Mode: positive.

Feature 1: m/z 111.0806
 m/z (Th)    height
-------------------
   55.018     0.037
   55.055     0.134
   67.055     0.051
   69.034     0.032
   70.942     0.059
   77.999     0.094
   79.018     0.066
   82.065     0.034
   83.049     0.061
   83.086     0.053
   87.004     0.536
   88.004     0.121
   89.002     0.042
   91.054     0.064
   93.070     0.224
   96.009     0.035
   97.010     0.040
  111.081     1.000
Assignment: Composition C7H11O+; not identified further. This scan alone may not settle the call. Elutes at 2.4 min.

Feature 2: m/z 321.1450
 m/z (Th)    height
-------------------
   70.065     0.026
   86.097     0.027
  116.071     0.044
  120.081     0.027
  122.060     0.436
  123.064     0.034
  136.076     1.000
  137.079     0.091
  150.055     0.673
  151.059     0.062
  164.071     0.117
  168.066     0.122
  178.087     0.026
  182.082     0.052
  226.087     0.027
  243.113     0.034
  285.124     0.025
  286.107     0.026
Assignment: Best ion formula, uncertain: C16H21N2O5+. The call may need more than this one scan. Estimated probability 0.71. Elutes at 2.5 min.
Peaks:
  116.071 C5H10NO2+
  122.060 C7H8NO+
  136.076 C8H10NO+
  150.055 C8H8NO2+
  164.071 C9H10NO2+
  168.066 C8H10NO3+
  182.082 C9H12NO3+

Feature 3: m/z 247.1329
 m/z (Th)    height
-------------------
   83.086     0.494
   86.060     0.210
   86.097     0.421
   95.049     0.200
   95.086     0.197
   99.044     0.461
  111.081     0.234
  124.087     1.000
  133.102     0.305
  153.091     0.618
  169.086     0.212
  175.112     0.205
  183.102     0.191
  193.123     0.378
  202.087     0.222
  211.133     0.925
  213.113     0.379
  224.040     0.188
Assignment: Losses from the precursor: C6H6 to 169.086. Fragments with one fitting formula: 133.102 C10H13+, 124.087 C6H10N3+, 111.081 C7H11O+, 99.044 C5H7O2+, 95.086 C7H11+, 95.049 C6H7O+, 86.097 C5H12N+, 86.060 C4H8NO+, 83.086 C6H11+. Commonly read as 86.097 (leucine or isoleucine immonium), though other structures fit. Elutes at 2.5 min.

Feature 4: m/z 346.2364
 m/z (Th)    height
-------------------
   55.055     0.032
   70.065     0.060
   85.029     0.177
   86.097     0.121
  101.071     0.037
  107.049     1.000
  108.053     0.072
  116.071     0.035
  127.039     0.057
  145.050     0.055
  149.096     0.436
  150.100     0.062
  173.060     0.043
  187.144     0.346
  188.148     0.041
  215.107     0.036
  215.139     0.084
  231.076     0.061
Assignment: Fragments with one fitting formula: 149.096 C10H13O+, 145.050 C6H9O4+, 127.039 C6H7O3+, 107.049 C7H7O+, 86.097 C5H12N+, 85.029 C4H5O2+, 70.065 C4H8N+. Elutes at 2.5 min.

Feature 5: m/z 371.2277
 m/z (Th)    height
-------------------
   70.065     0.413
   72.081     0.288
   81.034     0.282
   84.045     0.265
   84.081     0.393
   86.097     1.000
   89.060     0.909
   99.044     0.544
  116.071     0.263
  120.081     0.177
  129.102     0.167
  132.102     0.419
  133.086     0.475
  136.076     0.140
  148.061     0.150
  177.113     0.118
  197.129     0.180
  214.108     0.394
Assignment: Fragments with one fitting formula: 136.076 C8H10NO+, 133.086 C6H13O3+, 132.102 C6H14NO2+, 129.102 C6H13N2O+, 120.081 C8H10N+, 116.071 C5H10NO2+, 99.044 C5H7O2+, 89.060 C4H9O2+, 86.097 C5H12N+, 84.081 C5H10N+, 84.045 C4H6NO+, 81.034 C5H5O+, 72.081 C4H10N+, 70.065 C4H8N+. Commonly read as 133.086 (polyethylene glycol unit), 120.081 (phenylalanine immonium), 89.060 (polyethylene glycol unit), though other structures fit. Elutes at 2.4 min.

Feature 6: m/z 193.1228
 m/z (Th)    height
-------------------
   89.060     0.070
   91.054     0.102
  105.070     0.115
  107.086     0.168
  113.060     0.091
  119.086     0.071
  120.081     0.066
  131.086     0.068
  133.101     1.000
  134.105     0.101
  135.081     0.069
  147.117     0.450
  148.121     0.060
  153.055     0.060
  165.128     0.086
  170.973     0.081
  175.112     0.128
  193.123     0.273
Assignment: Likely Jasmonic acid, CCC=CCC1C(=O)CCC1CC(=O)O or a close isomer (C12H18O3, [M+H-H2O]+). Estimated probability 0.79. Elutes at 2.5 min.
Peaks:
  91.054 C7H7+
  105.070 C8H9+ loss of C4H8O2
  107.086 C8H11+ loss of C4H6O2
  113.060 C6H9O2+ loss of C6H8
  119.086 C9H11+ loss of C3H6O2
  131.086 C10H11+ loss of C2H6O2
  133.101 C10H13+ loss of C2H4O2
  135.081 C9H11O+ loss of C3H6O
  147.117 C11H15+ loss of CH2O2
  165.128 C11H17O+ loss of CO
  175.112 C12H15O+ loss of H2O
  193.123 C12H17O2+ precursor
Chance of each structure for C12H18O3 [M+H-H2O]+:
  Jasmonic acid, CCC=CCC1C(=O)CCC1CC(=O)O (37%)
  something else (63%)

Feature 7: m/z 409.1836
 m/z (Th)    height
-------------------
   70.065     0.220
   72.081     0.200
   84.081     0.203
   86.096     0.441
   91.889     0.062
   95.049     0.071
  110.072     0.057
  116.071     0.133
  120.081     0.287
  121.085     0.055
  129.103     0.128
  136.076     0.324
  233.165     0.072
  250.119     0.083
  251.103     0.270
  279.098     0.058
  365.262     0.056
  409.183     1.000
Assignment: Fragments with one fitting formula: 136.076 C8H10NO+, 129.103 C6H13N2O+, 120.081 C8H10N+, 116.071 C5H10NO2+, 110.072 C5H8N3+, 95.049 C6H7O+, 86.096 C5H12N+, 84.081 C5H10N+, 72.081 C4H10N+, 70.065 C4H8N+. Commonly read as 136.076 (tyrosine immonium), 120.081 (phenylalanine immonium), 86.096 (leucine or isoleucine immonium), though other structures fit. Formula candidates: C17H25N6O6+ 0.15. Elutes at 2.4 min.

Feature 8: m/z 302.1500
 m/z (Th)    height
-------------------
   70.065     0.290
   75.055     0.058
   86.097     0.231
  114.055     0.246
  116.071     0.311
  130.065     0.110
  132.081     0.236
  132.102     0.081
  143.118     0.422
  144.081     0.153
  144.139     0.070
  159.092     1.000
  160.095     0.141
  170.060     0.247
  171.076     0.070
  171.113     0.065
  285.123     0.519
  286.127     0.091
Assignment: Likely trp-pro, NC(Cc1c[nH]c2ccccc12)C(=O)N1CCCC1C(=O)O or a close isomer (C16H19N3O3, [M+H]+). Class: Carboxylic acids and derivatives. Estimated probability 0.80. Elutes at 2.5 min.
Peaks:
  70.065 C4H8N+
  75.055 C2H7N2O+
  86.097 C5H12N+
  114.055 C5H8NO2+
  116.071 C5H10NO2+
  130.065 C9H8N+
  132.081 C9H10N+
  132.102 C6H14NO2+
  143.118 C7H15N2O+
  144.081 C10H10N+
  159.092 C10H11N2+
  170.060 C11H8NO+
  171.076 C7H11N2O3+
  171.113 C8H15N2O2+
  285.123 C16H17N2O3+ loss of NH3
Chance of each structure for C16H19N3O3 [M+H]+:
  trp-pro, NC(Cc1c[nH]c2ccccc12)C(=O)N1CCCC1C(=O)O (80%)
  something else (20%)

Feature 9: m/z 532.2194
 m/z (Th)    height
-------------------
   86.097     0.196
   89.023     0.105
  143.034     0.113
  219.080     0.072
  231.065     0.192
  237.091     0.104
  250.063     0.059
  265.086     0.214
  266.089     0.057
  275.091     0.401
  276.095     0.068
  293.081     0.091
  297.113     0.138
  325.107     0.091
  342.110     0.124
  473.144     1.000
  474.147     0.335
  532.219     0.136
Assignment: Best ion formula, uncertain: C27H34NO10+. This scan alone may not settle the call. Estimated probability 0.61. Elutes at 2.5 min.
Peaks:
  86.097 C5H12N+
  89.023 C3H5O3+
  143.034 C6H7O4+
  219.080 C16H11O+
  231.065 C13H11O4+
  237.091 C16H13O2+
  265.086 C17H13O3+
  275.091 C15H15O5+
  293.081 C18H13O4+
  297.113 C18H17O4+
  325.107 C19H17O5+
  342.110 C19H18O6+•
  473.144 C24H25O10+ loss of C3H9N
  532.219 C27H34NO10+ precursor

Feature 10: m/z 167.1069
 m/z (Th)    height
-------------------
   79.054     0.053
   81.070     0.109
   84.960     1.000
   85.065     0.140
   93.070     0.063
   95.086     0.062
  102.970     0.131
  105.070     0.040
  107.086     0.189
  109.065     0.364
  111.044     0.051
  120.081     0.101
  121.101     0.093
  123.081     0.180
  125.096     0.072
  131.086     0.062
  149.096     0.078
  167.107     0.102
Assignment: Losses from the precursor: C2H4O2 to 107.086. Fragments with one fitting formula: 149.096 C10H13O+, 125.096 C8H13O+, 123.081 C8H11O+, 121.101 C9H13+, 120.081 C8H10N+, 111.044 C6H7O2+, 109.065 C7H9O+, 107.086 C8H11+, 95.086 C7H11+, 93.070 C7H9+, 85.065 C5H9O+, 81.070 C6H9+, 79.054 C6H7+. Elutes at 2.5 min.

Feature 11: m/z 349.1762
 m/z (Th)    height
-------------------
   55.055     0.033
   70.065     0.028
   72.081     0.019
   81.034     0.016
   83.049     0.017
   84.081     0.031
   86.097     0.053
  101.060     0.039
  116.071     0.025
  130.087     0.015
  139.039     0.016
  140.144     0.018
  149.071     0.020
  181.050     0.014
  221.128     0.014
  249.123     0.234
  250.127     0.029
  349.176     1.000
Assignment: Best ion formula, uncertain: C18H25N2O5+. This scan alone may not settle the call. Estimated probability 0.78. Elutes at 2.5 min.
Peaks:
  55.055 C4H7+
  70.065 C4H8N+
  72.081 C4H10N+
  81.034 C5H5O+
  83.049 C5H7O+
  84.081 C5H10N+
  86.097 C5H12N+
  101.060 C5H9O2+
  116.071 C5H10NO2+
  130.087 C6H12NO2+
  139.039 C7H7O3+
  140.144 C9H18N+
  149.071 C8H9N2O+
  181.050 C9H9O4+
  221.128 C12H17N2O2+
  249.123 C13H17N2O3+
  349.176 C18H25N2O5+ precursor

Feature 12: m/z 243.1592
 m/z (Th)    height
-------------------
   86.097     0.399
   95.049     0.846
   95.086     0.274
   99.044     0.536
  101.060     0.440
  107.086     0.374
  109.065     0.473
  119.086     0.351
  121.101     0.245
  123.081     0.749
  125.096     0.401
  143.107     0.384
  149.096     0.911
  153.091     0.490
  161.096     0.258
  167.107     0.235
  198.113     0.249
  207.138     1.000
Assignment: Losses from the precursor: 2 H2O to 207.138. Fragments with one fitting formula: 143.107 C8H15O2+, 125.096 C8H13O+, 123.081 C8H11O+, 121.101 C9H13+, 109.065 C7H9O+, 107.086 C8H11+, 101.060 C5H9O2+, 99.044 C5H7O2+, 95.086 C7H11+, 95.049 C6H7O+, 86.097 C5H12N+. Commonly read as 86.097 (leucine or isoleucine immonium), though other structures fit. Elutes at 2.4 min.

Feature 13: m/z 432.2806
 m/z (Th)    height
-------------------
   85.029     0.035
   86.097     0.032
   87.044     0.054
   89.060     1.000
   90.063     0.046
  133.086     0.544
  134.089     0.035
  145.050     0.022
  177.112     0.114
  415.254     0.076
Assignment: [M+NH4]+ of C18H38O10, probably Nonaethylene glycol, OCCOCCOCCOCCOCCOCCOCCOCCOCCO. Estimated probability 0.87. Elutes at 2.5 min.
Peaks:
  87.044 C4H7O2+
  89.060 C4H9O2+
  133.086 C6H13O3+
  177.112 C8H17O4+
  415.254 C18H39O10+ loss of NH3
Chance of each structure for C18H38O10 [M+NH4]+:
  Nonaethylene glycol, OCCOCCOCCOCCOCCOCCOCCOCCOCCO (87%)
  something else (13%)

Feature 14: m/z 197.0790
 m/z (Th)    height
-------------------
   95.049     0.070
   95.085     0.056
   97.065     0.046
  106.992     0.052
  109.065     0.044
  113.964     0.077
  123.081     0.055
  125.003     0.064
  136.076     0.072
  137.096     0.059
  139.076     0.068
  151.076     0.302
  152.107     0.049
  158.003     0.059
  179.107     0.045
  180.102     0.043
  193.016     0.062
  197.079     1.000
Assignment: Best ion formula, uncertain: C8H14NaO4+. This scan alone may not settle the call. Elutes at 2.5 min.

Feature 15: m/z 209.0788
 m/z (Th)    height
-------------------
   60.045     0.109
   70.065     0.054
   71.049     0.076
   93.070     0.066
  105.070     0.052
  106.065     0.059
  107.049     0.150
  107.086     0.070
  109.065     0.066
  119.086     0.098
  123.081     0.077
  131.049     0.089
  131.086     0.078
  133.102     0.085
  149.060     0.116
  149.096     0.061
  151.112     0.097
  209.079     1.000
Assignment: Fragments with one fitting formula: 123.081 C8H11O+, 109.065 C7H9O+, 107.086 C8H11+, 106.065 C7H8N+, 93.070 C7H9+, 71.049 C4H7O+, 70.065 C4H8N+, 60.045 C2H6NO+. Commonly read as 70.065 (proline immonium), though other structures fit. Elutes at 2.4 min.

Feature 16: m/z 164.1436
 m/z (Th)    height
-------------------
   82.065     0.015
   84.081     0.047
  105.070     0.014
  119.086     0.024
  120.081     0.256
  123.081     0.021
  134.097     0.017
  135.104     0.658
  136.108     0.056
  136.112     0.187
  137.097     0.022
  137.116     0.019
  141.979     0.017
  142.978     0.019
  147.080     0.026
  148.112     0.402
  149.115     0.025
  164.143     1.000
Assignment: [M+H]+ of C11H17N; best candidate, uncertain: N,N-diethyl-3-methylaniline, CCN(CC)c1cccc(C)c1. Estimated probability 0.52. Elutes at 2.4 min.
Peaks:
  84.081 C5H10N+ loss of C6H8
  120.081 C8H10N+ loss of C3H8
  135.104 C9H13N+•
  136.112 C9H14N+ loss of C2H4
  148.112 C10H14N+ loss of CH4
  164.143 C11H18N+ precursor
Chance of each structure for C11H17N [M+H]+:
  N,N-diethyl-3-methylaniline, CCN(CC)c1cccc(C)c1 (52%)
  N,N-diethyl-4-methylaniline, CCN(CC)c1ccc(C)cc1 (4%)
  something else (44%)

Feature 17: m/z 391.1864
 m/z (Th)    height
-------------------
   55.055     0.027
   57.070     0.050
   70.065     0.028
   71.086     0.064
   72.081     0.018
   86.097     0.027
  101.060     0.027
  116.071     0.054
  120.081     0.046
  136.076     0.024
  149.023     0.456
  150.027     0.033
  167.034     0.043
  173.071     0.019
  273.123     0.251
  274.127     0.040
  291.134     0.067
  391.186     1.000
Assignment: Formula candidates: C20H27N2O6+ 0.67. If C20H27N2O6+: fragment formulas: 291.134 C15H19N2O4+, 273.123 C15H17N2O3+, 173.071 C10H9N2O+, 167.034 C8H7O4+, 149.023 C8H5O3+, 136.076 C8H10NO+, 120.081 C8H10N+, 116.071 C5H10NO2+, 101.060 C5H9O2+, 86.097 C5H12N+, 71.086 C5H11+, 70.065 C4H8N+, 57.070 C4H9+, 55.055 C4H7+. Elutes at 2.5 min.

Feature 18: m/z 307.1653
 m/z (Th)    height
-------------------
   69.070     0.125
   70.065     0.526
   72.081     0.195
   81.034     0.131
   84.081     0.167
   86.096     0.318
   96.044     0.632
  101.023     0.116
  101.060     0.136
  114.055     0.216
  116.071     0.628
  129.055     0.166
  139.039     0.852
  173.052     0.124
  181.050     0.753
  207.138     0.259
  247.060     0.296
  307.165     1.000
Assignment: Composition C16H23N2O4+; not identified further. This scan alone may not settle the call. Estimated probability 0.93. Elutes at 2.4 min.
Peaks:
  69.070 C5H9+
  70.065 C4H8N+
  72.081 C4H10N+
  81.034 C5H5O+
  84.081 C5H10N+
  86.096 C5H12N+
  96.044 C5H6NO+
  101.023 C4H5O3+
  101.060 C5H9O2+
  114.055 C5H8NO2+
  116.071 C5H10NO2+
  129.055 C6H9O3+
  139.039 C7H7O3+
  181.050 C9H9O4+
  207.138 C13H19O2+
  307.165 C16H23N2O4+ precursor

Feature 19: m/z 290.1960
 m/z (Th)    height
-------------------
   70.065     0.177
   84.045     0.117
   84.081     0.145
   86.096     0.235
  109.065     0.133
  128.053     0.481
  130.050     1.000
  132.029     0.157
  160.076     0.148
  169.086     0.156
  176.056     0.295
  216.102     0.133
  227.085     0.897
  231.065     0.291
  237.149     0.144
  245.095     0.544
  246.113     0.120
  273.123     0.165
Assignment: Best ion formula, uncertain: C14H28NO5+. Elutes at 2.4 min.

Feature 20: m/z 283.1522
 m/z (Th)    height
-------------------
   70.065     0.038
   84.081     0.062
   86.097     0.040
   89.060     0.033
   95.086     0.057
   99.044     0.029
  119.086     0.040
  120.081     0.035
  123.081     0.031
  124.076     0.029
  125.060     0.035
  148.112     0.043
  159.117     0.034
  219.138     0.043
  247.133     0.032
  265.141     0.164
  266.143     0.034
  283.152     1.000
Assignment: Losses from the precursor: H2O to 265.141. Fragments with one fitting formula: 159.117 C12H15+, 148.112 C10H14N+, 125.060 C7H9O2+, 124.076 C7H10NO+, 123.081 C8H11O+, 120.081 C8H10N+, 119.086 C9H11+, 99.044 C5H7O2+, 95.086 C7H11+, 89.060 C4H9O2+, 86.097 C5H12N+, 84.081 C5H10N+, 70.065 C4H8N+. Commonly read as 120.081 (phenylalanine immonium), 89.060 (polyethylene glycol unit), 86.097 (leucine or isoleucine immonium), though other structures fit. Elutes at 2.4 min.

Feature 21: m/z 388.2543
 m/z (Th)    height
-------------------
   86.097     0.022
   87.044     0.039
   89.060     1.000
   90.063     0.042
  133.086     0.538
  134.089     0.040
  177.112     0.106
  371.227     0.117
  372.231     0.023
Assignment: [M+NH4]+ of C16H34O9, probably Octaethylene glycol, OCCOCCOCCOCCOCCOCCOCCOCCO. Estimated probability 0.90. Elutes at 2.4 min.
Peaks:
  89.060 C4H9O2+
  133.086 C6H13O3+
  177.112 C8H17O4+
  371.227 C16H35O9+ loss of NH3
Chance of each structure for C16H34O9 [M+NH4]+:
  Octaethylene glycol, OCCOCCOCCOCCOCCOCCOCCOCCO (90%)
  something else (10%)

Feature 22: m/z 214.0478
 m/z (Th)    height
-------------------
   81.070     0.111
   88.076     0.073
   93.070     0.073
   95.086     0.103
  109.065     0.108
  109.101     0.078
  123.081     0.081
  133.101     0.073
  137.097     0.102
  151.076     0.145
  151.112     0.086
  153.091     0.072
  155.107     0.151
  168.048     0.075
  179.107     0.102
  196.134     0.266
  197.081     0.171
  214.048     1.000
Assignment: Composition C10H9NNaO3+; not identified further. Another ion of the same compound would help confirm this. Elutes at 2.5 min.

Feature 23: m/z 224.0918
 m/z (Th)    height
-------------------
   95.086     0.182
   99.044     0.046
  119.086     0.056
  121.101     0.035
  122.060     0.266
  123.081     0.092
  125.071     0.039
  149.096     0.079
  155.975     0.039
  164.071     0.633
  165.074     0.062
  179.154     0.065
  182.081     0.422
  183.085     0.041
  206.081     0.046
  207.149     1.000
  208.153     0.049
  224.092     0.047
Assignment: Ion C11H14NO4+, likely [M+H]+ of C11H13NO4; structure open. Estimated probability 0.80. Elutes at 2.4 min.
Peaks:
  95.086 C7H11+
  99.044 C5H7O2+
  119.086 C9H11+
  122.060 C7H8NO+
  123.081 C8H11O+
  149.096 C10H13O+ loss of CHNO3
  164.071 C9H10NO2+ loss of C2H4O2
  182.081 C9H12NO3+ loss of C2H2O
  206.081 C11H12NO3+ loss of H2O
  224.092 C11H14NO4+ precursor

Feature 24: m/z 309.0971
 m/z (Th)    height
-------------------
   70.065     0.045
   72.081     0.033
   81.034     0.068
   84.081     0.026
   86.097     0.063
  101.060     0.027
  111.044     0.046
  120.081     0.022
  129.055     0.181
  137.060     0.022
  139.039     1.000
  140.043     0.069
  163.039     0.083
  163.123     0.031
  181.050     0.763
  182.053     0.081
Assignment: Best ion formula, uncertain: C15H17O7+. Estimated probability 0.88. Elutes at 2.5 min.
Peaks:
  81.034 C5H5O+
  111.044 C6H7O2+
  129.055 C6H9O3+
  139.039 C7H7O3+
  163.039 C9H7O3+
  181.050 C9H9O4+

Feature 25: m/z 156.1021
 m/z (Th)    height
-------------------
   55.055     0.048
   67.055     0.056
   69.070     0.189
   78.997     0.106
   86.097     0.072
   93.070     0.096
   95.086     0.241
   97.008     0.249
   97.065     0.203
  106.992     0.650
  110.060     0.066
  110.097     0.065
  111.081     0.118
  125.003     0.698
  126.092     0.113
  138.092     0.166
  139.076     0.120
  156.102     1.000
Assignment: Ion C8H14NO2+, likely [M+H]+ of C8H13NO2; structure open. Elutes at 2.5 min.

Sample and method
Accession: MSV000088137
